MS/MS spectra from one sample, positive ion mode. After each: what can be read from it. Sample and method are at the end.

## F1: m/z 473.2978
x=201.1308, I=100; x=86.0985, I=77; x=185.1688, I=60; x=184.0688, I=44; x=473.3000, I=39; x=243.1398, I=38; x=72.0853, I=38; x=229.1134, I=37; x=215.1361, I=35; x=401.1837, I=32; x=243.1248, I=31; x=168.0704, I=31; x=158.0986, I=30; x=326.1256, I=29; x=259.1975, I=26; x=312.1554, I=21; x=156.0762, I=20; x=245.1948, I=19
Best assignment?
No annotation. Retention 764 s.

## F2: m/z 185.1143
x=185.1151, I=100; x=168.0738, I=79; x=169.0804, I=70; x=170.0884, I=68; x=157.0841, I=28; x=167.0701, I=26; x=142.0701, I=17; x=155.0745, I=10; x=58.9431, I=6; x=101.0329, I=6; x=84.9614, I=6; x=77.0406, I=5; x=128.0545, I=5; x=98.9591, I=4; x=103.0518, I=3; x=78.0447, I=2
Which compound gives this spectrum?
Tentative composition C13H14N+. What was isolated is the M+1 isotope of that ion. Retention 765 s.

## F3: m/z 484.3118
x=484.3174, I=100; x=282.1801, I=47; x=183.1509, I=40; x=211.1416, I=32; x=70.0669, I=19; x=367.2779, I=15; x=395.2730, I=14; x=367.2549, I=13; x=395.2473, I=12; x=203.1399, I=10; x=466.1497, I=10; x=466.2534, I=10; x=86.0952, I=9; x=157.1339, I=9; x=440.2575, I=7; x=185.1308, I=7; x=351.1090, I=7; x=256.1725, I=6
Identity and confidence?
Tentative composition C23H42N5O6+. The call may need more than this one scan. Estimated probability 0.51. Retention 769 s.
Assigned peaks: 86.0952 C5H12N+; 157.1339 C8H17N2O+; 203.1399 C9H19N2O3+; 211.1416 C6H19N4O4+; 282.1801 C14H24N3O3+; 367.2549 C15H35N4O6+; 367.2779 C17H39N2O6+; 395.2473 C23H31N4O2+ (H11NO4 lost); 484.3174 precursor

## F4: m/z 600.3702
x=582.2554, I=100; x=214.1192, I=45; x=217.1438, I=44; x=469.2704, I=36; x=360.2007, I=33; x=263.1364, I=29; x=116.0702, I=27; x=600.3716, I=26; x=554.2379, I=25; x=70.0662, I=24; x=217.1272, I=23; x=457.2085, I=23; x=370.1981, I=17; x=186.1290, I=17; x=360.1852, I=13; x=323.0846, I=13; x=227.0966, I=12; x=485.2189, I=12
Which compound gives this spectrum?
By mass alone: 116.0702 C5H10NO2+, 70.0662 C4H8N+. Often a marker: 70.0662 (proline immonium); isomers are possible. Retention 770 s.

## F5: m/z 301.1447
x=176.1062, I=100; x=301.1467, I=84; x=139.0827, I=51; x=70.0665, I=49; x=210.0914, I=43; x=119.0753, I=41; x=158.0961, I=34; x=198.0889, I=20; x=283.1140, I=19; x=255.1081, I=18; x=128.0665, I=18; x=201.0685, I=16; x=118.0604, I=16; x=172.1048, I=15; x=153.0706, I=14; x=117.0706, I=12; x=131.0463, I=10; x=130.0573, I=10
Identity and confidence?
By mass alone: 158.0961 C11H12N+, 117.0706 C9H9+. Retention 771 s.

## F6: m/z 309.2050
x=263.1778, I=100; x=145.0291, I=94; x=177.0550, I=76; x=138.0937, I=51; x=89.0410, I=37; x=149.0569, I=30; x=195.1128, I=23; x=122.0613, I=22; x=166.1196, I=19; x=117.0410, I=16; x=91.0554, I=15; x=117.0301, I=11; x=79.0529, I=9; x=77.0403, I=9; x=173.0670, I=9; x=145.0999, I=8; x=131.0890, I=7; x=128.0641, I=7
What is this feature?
Tentative composition C18H29O4+. The call may need more than this one scan. Retention 772 s.

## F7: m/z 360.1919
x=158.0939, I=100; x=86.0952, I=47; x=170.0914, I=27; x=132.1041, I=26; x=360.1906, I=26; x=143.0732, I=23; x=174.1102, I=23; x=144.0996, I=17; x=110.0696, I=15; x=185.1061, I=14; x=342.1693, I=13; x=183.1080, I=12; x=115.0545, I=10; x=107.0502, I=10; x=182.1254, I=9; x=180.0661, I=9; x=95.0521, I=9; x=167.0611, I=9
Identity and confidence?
Ion C19H26N3O4+, likely [M+H]+ of C19H25N3O4; structure open. This scan alone may not settle the call. Estimated probability 0.88. Retention 772 s.
Assigned peaks: 107.0502 C7H7O+; 115.0545 C9H7+; 167.0611 C11H7N2+; 170.0914 C7H12N3O2+; 180.0661 C9H10NO3+; 185.1061 C12H13N2+; 360.1906 precursor
Candidates for C19H25N3O4 [M+H]+, with the chance of each: CCOC(=O)C(NC(=O)C1Cc2c([nH]c3ccccc23)C(C)N1)C(C)O (in silico) 0.15; other 0.85

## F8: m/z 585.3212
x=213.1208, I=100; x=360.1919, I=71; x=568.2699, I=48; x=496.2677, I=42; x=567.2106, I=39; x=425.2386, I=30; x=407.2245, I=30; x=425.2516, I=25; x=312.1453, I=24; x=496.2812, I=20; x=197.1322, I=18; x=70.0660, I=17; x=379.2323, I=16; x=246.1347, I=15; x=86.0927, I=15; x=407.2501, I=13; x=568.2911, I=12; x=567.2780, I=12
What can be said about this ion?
By mass alone: 70.0660 C4H8N+. Often a marker: 70.0660 (proline immonium); isomers are possible. Retention 772 s.

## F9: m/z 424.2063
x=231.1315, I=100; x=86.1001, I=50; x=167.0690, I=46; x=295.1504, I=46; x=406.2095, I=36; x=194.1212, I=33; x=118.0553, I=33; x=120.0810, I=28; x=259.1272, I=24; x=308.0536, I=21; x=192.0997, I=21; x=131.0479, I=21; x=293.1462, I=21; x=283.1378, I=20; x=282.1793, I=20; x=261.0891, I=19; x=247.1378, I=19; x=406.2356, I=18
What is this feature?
By mass alone: 120.0810 C8H10N+. Often a marker: 120.0810 (phenylalanine immonium); isomers are possible. Retention 773 s.

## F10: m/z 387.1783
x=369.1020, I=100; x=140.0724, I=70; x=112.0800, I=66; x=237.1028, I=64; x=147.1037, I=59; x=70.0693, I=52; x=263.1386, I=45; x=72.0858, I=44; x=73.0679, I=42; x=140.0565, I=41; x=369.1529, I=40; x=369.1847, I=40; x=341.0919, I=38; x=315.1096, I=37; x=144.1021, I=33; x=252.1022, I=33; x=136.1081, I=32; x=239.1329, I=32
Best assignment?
No confident match or formula. Retention 775 s.

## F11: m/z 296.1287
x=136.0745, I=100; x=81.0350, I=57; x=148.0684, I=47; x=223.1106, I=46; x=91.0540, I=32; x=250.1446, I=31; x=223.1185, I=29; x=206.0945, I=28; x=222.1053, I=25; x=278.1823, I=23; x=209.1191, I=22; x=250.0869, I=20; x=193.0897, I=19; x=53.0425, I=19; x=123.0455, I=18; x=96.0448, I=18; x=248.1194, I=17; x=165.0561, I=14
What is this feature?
Precursor loses C2H6O to 250.0869. By mass alone: 91.0540 C7H7+. Often a marker: 91.0540 (benzyl or tropylium); isomers are possible. Retention 777 s.

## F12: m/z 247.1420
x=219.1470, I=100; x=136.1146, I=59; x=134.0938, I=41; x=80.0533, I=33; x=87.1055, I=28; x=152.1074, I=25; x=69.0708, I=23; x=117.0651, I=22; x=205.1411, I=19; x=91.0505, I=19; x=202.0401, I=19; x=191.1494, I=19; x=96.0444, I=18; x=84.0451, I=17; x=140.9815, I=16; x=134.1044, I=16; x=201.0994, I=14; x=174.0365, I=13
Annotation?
Precursor loses CO to 219.1470, C2H6O to 201.0994. By mass alone: 117.0651 C4H9N2O2+, 84.0451 C4H6NO+, 69.0708 C5H9+. Often a marker: 84.0451 (glutamate or glutamine fragment); isomers are possible. Retention 780 s.

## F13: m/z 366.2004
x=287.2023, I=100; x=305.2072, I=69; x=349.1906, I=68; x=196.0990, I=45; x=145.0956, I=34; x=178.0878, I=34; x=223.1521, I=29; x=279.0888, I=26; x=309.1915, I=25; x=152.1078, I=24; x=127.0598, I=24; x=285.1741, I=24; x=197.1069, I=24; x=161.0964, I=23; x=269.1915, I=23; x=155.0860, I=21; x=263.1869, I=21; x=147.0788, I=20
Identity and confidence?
By mass alone: 155.0860 C12H11+, 152.1078 C9H14NO+. Retention 781 s.

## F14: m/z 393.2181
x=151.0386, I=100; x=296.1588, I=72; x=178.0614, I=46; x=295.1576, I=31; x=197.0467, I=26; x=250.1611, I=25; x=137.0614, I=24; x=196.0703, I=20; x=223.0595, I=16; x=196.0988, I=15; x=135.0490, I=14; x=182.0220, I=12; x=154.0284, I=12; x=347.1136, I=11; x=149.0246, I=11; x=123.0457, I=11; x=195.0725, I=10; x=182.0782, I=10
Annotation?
Ion C18H31N3NaO5+, likely [M+Na]+ of C18H31N3O5; structure open. What was isolated is the M+1 isotope of that ion. Estimated probability 0.91. Retention 785 s.

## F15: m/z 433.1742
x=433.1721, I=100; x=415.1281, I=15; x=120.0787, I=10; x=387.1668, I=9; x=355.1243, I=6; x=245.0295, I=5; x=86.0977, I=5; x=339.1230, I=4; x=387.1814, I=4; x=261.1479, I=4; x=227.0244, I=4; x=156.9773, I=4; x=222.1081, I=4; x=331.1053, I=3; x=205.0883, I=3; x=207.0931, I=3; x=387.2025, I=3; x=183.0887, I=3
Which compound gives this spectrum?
By mass alone: 86.0977 C5H12N+. Often a marker: 86.0977 (leucine or isoleucine immonium); isomers are possible. Retention 785 s.

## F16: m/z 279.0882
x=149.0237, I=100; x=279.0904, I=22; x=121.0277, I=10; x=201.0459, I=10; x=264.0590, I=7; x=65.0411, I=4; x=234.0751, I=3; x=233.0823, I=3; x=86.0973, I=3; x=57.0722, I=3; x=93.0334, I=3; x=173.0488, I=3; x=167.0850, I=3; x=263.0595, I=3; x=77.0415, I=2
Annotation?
Tentative composition C14H15O6+. The call may need more than this one scan. Estimated probability 0.61. Retention 786 s.
Assigned peaks: 121.0277 C7H5O2+; 149.0237 C8H5O3+

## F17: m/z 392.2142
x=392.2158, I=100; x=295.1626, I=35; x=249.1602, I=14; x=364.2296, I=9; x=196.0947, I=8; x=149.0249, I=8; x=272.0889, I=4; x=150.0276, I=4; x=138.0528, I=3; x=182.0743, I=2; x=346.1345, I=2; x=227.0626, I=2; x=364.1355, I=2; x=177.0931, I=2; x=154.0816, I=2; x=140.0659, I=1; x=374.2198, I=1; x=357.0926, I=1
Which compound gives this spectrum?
Tentative composition C18H31N3NaO5+. Estimated probability 0.57. Retention 786 s.
Assigned peaks: 138.0528 C5H9NNaO2+; 154.0816 C3H12N3O4+; 196.0947 C8H15NNaO3+; 227.0626 C7H12N2NaO5+; 295.1626 C13H24N2NaO4+ (C5H7NO lost); 392.2158 precursor

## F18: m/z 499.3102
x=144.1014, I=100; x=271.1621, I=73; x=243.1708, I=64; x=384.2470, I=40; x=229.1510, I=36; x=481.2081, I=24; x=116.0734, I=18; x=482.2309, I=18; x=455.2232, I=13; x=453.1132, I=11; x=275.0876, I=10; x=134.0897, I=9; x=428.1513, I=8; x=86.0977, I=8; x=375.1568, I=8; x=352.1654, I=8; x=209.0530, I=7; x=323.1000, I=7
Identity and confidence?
By mass alone: 86.0977 C5H12N+. Retention 786 s.

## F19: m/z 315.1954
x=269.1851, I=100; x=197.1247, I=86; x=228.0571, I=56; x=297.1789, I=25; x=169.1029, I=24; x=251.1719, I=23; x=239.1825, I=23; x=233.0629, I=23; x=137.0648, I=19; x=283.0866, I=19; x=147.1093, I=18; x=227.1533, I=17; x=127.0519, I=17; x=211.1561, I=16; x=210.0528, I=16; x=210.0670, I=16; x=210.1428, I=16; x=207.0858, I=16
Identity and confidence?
Tentative composition C20H27O3+. Some main peaks are unassigned, so the spectrum may be mixed. Retention 787 s.

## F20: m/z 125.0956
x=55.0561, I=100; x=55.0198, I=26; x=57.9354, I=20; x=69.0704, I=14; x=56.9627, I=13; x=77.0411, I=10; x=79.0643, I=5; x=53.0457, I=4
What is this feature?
Tentative composition C8H13O+. The call may need more than this one scan. Some main peaks are unassigned, so the spectrum may be mixed. Retention 788 s.

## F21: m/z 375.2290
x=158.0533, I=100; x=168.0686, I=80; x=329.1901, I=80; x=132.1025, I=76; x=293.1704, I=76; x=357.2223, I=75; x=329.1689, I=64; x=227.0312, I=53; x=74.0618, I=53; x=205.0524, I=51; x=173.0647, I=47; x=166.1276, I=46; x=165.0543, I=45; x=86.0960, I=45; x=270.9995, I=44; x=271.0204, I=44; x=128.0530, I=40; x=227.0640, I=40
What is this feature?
Tentative composition C17H32N3O6+. What was isolated is the M+1 isotope of that ion. Retention 790 s.

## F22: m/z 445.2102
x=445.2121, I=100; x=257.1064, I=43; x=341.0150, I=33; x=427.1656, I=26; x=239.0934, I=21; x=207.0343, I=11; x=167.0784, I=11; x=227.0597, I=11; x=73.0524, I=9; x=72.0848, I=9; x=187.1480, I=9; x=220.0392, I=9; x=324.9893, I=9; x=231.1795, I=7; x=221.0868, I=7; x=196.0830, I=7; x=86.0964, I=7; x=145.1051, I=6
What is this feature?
By mass alone: 86.0964 C5H12N+. Often a marker: 86.0964 (leucine or isoleucine immonium); isomers are possible. Retention 790 s.

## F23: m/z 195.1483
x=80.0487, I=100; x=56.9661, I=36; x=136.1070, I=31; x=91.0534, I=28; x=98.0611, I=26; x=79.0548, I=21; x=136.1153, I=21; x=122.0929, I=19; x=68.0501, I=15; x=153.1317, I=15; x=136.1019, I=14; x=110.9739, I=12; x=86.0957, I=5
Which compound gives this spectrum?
Tentative composition C11H19N2O+. Estimated probability 0.59. Retention 791 s.
Assigned peaks: 68.0501 C4H6N+; 79.0548 C6H7+; 80.0487 C5H6N+; 86.0957 C5H12N+; 91.0534 C7H7+; 98.0611 C5H8NO+ (C6H11N lost)

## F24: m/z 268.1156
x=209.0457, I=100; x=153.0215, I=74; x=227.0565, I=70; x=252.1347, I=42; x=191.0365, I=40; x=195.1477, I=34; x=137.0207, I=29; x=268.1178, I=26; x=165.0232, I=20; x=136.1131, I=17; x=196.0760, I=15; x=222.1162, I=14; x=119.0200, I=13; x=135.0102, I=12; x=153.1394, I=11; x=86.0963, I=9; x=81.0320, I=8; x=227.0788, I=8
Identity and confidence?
By mass alone: 136.1131 C9H14N+, 86.0963 C5H12N+. Retention 791 s.

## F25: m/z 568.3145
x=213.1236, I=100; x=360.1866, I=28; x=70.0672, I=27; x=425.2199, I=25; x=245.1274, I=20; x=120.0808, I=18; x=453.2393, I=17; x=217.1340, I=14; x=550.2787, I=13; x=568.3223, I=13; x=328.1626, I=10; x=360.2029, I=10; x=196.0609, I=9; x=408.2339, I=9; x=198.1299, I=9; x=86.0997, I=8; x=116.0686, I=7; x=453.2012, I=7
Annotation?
Ion C26H43N6O8+, likely [M+H]+ of C26H42N6O8; structure open. What was isolated is the M+1 isotope of that ion. Estimated probability 0.89. Retention 791 s.

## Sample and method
Source given for the study: vinegar
Acquired on: Agilent 5977B,  TripleTOF5600
Material: commercial vinegar
Dataset: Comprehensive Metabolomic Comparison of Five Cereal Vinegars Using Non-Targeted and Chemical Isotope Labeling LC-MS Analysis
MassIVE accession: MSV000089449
